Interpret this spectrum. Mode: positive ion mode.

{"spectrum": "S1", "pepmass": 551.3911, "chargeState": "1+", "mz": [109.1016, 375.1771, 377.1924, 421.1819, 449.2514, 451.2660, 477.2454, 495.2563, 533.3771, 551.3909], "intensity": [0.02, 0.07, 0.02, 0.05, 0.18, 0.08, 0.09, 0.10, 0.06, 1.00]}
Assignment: By mass alone: 109.1016 C8H13+. tR 428 s.

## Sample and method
The study covers: Homo sapiens, Felis catus
Acquired on: qExactive
Study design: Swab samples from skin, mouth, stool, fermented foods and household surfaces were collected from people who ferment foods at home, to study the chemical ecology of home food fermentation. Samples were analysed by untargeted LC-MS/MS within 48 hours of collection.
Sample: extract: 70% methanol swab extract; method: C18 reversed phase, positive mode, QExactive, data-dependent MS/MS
Study: Fermentation Festival Samples GNPS
